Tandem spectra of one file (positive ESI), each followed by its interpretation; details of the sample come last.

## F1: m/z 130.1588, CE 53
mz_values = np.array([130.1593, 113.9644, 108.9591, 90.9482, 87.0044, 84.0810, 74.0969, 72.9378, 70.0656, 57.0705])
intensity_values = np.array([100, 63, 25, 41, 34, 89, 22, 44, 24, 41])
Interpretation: Ion formula probably C8H20N+. Much of the strong signal is not assigned to this ion. Retention 22.9 min.

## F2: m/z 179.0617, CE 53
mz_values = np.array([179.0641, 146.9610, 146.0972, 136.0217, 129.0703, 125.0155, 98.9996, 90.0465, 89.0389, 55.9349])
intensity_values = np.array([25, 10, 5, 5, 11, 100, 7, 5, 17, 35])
label = ["precursor", "", "", "", "C10H9+ (CH3Cl lost)", "C7H6Cl+ (C4H6 lost)", "C5H4Cl+ (C6H8 lost)", "", "C7H5+ (C4H7Cl lost)", ""]
Interpretation: Ion formula probably C11H12Cl+. Estimated probability 0.69. Retention 23.3 min.
Chance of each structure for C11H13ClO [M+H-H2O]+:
0.13 1-(4-chlorophenyl)cyclopentan-1-ol, OC1(c2ccc(Cl)cc2)CCCC1
0.06 1-(2-chlorophenyl)cyclopentan-1-ol, OC1(c2ccccc2Cl)CCCC1
0.81 something else

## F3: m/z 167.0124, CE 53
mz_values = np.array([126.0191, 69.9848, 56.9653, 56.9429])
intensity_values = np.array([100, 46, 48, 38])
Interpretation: Likely inorganic or metal-containing ion. Estimated probability 0.65. Retention 23.5 min.

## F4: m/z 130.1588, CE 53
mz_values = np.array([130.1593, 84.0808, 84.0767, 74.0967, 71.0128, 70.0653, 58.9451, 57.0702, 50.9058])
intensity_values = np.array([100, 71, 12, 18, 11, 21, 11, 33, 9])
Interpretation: Composition C8H20N+; not identified further. Retention 23.6 min.

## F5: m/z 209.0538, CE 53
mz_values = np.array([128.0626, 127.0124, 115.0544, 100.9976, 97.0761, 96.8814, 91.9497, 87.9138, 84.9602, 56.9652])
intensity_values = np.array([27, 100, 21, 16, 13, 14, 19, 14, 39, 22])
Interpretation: Composition C12H12ClO+; not identified further. The selected precursor is its M+2 isotope peak. Retention 23.8 min.

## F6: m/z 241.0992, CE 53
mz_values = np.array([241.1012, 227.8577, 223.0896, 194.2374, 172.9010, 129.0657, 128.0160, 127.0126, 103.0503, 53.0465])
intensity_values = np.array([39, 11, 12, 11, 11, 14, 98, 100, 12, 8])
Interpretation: Mass differences fit H2O to 223.0896. No formula scored well. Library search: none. Retention 23.9 min.

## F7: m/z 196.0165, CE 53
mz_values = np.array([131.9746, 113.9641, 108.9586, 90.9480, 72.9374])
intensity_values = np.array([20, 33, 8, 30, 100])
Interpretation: Likely inorganic or metal-containing ion. Estimated probability 0.80. Retention 24.0 min.

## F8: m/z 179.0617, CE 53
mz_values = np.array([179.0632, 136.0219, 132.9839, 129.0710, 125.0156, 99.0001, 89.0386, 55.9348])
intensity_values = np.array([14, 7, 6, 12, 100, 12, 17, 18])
label = ["precursor", "", "", "C10H9+ (CH3Cl lost)", "C7H6Cl+ (C4H6 lost)", "C5H4Cl+ (C6H8 lost)", "C7H5+ (C4H7Cl lost)", ""]
Interpretation: Ion formula probably C11H12Cl+. Estimated probability 0.69. Retention 24.0 min.
Chance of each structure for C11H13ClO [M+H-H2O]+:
0.13 1-(4-chlorophenyl)cyclopentan-1-ol, OC1(c2ccc(Cl)cc2)CCCC1
0.06 1-(2-chlorophenyl)cyclopentan-1-ol, OC1(c2ccccc2Cl)CCCC1
0.81 something else

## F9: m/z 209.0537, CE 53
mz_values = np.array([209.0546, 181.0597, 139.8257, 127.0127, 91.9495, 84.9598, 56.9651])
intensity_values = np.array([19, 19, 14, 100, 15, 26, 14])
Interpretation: Composition C12H12ClO+; not identified further. The selected precursor is its M+2 isotope peak. Retention 24.1 min.

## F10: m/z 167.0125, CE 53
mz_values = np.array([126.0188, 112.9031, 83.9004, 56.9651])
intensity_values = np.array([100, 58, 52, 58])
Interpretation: Likely inorganic or metal-containing ion. Estimated probability 0.65. Retention 24.3 min.

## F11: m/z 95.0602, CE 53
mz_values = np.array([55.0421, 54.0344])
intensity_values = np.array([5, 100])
label = ["", "C3H4N+ (C2H3N lost)"]
Interpretation: Composition C5H7N2+; not identified further. Estimated probability 1.00. Retention 24.4 min.

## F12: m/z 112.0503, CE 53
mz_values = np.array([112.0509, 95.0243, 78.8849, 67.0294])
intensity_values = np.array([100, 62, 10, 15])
label = ["precursor", "C4H3N2O+ (NH3 lost)", "", "C3H3N2+ (CH3NO lost)"]
Interpretation: Ion C4H6N3O+, likely [M+H]+ of C4H5N3O; structure open. Estimated probability 0.80. Retention 24.5 min.
Chance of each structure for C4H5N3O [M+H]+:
0.34 Cytosine, N=c1ccnc(O)[nH]1
0.07 Imexon, NC1=NC(=O)N2CC12
0.59 something else

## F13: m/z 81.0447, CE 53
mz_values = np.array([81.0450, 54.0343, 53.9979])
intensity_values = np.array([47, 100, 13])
label = ["precursor", "C3H4N+ (HCN lost)", ""]
Interpretation: Ion C4H5N2+, likely [M+H]+ of C4H4N2; structure open. Estimated probability 0.77. Retention 24.6 min.
Chance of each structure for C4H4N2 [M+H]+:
0.37 Pyrimidine, c1cncnc1
0.16 Pyrazine, c1cnccn1
0.05 Pyridazine, c1ccnnc1
0.42 something else

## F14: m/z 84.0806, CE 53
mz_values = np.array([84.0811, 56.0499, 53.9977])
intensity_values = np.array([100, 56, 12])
label = ["precursor", "C3H6N+ (C2H4 lost)", ""]
Interpretation: Composition C5H10N+; not identified further. A better scan would help confirm this. Estimated probability 0.98. The spectrum may be mixed. Retention 24.6 min.
Chance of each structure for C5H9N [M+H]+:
0.13 Pentanenitrile, CCCCC#N
0.05 2-Methylbutyronitrile, CCC(C)C#N
0.03 1-methyl-1-azaspiro[2.2]pentane, CN1CC12CC2
0.79 something else

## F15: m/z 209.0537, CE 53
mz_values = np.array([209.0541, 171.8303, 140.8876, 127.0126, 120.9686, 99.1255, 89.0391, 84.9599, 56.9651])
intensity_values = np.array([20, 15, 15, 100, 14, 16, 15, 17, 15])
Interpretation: Composition C12H12ClO+; not identified further. The selected precursor is its M+2 isotope peak. Retention 24.9 min.

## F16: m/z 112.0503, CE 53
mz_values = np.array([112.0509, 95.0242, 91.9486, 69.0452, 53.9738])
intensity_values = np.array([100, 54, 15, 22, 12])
label = ["precursor", "C4H3N2O+ (NH3 lost)", "", "C3H5N2+ (HNCO lost)", ""]
Interpretation: [M+H]+ of C4H5N3O; a weak lead is Cytosine, N=c1ccnc(O)[nH]1 or something close to it. Estimated probability 0.52. Retention 25.2 min.
Chance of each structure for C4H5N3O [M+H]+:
0.41 Cytosine, N=c1ccnc(O)[nH]1
0.06 Imexon, NC1=NC(=O)N2CC12
0.53 something else

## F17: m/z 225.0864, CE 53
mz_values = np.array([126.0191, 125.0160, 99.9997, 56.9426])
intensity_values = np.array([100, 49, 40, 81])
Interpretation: Ion formula probably C10H13N2O4+. Much of the strong signal is not assigned to this ion. Retention 25.4 min.

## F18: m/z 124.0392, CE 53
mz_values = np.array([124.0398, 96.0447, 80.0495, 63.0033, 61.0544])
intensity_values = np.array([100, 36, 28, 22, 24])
label = ["precursor", "C5H6NO+ (CO lost)", "C5H6N+ (CO2 lost)", "", ""]
Interpretation: Ion C6H6NO2+, likely [M+H]+ of C6H5NO2; structure open. Likely class: Pyridines and derivatives. Estimated probability 0.86. The spectrum may be mixed. Retention 25.5 min.
Chance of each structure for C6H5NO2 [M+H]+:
0.48 nicotinic acid, O=C(O)c1cccnc1
0.24 Isonicotinic acid, O=C(O)c1ccncc1
0.28 something else

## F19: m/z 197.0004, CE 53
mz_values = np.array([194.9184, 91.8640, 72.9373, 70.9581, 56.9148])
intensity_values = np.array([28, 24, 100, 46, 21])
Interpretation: Likely inorganic or metal-containing ion. Estimated probability 0.65. Retention 25.6 min.

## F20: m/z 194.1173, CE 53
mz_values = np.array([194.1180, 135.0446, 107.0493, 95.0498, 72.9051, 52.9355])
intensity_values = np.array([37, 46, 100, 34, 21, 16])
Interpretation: Mass differences fit C3H9N to 135.0446. No formula scored well. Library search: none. Retention 25.7 min.

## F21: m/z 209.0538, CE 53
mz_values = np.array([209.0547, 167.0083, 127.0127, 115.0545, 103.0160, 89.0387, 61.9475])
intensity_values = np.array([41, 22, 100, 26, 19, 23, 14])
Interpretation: Composition C12H12ClO+; not identified further. The selected precursor is its M+2 isotope peak. Retention 25.7 min.

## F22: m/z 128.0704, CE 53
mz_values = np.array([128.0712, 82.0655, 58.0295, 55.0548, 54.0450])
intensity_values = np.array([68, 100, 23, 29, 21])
label = ["precursor", "C5H8N+ (CH2O2 lost)", "C2H4NO+ (C4H6O lost)", "C4H7+ (C2H3NO2 lost)", ""]
Interpretation: Ion C6H10NO2+, likely [M+H]+ of C6H9NO2; structure open. Estimated probability 0.76. Retention 25.7 min.
Chance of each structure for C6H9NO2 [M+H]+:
0.13 2,3,4,5-tetrahydropyridine-2-carboxylic acid, O=C(O)C1CCCC=N1
0.10 4-Methylene-proline, C=C1CNC(C(=O)O)C1
0.08 [(2R)-4-methylidenepyrrolidin-2-yl] formate, C=C1CNC(OC=O)C1
0.69 something else

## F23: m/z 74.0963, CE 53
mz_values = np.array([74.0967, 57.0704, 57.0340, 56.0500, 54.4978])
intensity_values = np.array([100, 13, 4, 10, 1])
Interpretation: Composition C4H12N+; not identified further. Retention 25.7 min.

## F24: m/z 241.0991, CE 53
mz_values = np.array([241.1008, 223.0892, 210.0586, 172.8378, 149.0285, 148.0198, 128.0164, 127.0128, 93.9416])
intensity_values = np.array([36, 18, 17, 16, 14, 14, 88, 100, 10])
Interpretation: Mass differences fit H2O to 223.0892, CH5N to 210.0586. No formula scored well. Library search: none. Retention 25.8 min.

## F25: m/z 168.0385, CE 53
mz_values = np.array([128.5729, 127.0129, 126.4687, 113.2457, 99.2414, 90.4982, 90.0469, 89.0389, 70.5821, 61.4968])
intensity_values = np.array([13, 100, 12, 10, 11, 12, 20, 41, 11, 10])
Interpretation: Composition C9H9ClN+; not identified further. The selected precursor is its M+2 isotope peak. Retention 25.9 min.

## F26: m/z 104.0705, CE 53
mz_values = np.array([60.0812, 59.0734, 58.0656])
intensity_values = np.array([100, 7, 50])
label = ["C3H10N+ (CO2 lost)", "", "C3H8N+ (CH2O2 lost)"]
Interpretation: Ion C4H10NO2+, likely [M+H]+ of C4H9NO2; structure open. Estimated probability 0.74. The spectrum may be mixed. Retention 26.2 min.

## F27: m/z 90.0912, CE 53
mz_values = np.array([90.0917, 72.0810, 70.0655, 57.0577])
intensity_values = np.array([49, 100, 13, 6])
label = ["precursor", "C4H10N+ (H2O lost)", "", ""]
Interpretation: [M+H]+ of C4H11NO; a weak lead is Dimethylethanolamine, CN(C)CCO or something close to it. Likely class: Organonitrogen compounds. Estimated probability 0.52. Retention 26.3 min.
Chance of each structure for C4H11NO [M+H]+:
0.45 Dimethylethanolamine, CN(C)CCO
0.55 something else

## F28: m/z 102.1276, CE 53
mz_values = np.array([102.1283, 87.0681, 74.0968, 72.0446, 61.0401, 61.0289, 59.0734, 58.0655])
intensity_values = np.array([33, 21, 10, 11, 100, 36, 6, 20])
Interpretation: Composition C6H16N+; not identified further. Much of the strong signal is not assigned to this ion. The spectrum may be mixed. Retention 26.3 min.

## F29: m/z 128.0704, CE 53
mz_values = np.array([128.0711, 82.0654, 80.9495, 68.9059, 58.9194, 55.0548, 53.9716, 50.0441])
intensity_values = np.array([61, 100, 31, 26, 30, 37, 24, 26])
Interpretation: Composition C6H10NO2+; not identified further. Retention 26.3 min.

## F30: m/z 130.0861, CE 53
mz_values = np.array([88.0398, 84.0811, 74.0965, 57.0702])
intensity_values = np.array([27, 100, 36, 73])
label = ["C3H6NO2+ (C3H6 lost)", "C5H10N+ (CH2O2 lost)", "C4H12N+ (C2O2 lost)", "C4H9+ (C2H3NO2 lost)"]
Interpretation: Ion C6H12NO2+, likely [M+H]+ of C6H11NO2; structure open. Estimated probability 0.77. The spectrum may be mixed. Retention 26.3 min.
Chance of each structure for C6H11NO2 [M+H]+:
0.11 Pipecolic acid, O=C(O)C1CCCCN1
0.89 something else

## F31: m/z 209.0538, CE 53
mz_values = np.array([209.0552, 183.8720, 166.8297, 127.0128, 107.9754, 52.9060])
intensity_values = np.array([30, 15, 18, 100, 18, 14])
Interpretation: Composition C12H12ClO+; not identified further. The selected precursor is its M+2 isotope peak. Retention 26.5 min.

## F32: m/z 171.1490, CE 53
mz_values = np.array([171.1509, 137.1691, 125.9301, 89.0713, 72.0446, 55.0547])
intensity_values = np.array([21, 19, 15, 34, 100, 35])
label = ["precursor", "", "", "C3H9N2O+ (C6H10 lost)", "C3H6NO+ (C6H13N lost)", "C4H7+ (C5H12N2O lost)"]
Interpretation: Ion C9H19N2O+, likely [M+H]+ of C9H18N2O; structure open. Likely class: Organic carbonic acids and derivatives. Estimated probability 0.81. Retention 26.5 min.
Chance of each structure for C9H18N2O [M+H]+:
0.37 3-Cyclohexyl-1,1-dimethylurea, CN(C)C(=O)NC1CCCCC1
0.05 1-Cyclohexyl-3-ethylurea, CCNC(=O)NC1CCCCC1
0.58 something else

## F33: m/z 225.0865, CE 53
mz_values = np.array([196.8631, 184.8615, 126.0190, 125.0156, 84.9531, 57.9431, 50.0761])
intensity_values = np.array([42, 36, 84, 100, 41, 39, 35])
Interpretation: Ion formula probably C10H13N2O4+. A better scan would help confirm this. Much of the strong signal is not assigned to this ion. Retention 26.6 min.

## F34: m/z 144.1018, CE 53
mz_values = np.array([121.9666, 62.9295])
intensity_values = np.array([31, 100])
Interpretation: Ion formula probably C7H14NO2+. Much of the strong signal is not assigned to this ion. Retention 26.6 min.

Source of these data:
Sample origin: Rattus norvegicus
Instrument: Thermo Q Exactive Orbitrap
Study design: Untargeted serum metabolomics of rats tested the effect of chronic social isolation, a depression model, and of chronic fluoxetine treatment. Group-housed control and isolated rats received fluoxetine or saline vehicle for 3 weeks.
Run details: dose: 15 mg/kg/day; treatment: fluoxetine; time: 3 weeks treatment; material: serum; health: control (group housed)
Dataset: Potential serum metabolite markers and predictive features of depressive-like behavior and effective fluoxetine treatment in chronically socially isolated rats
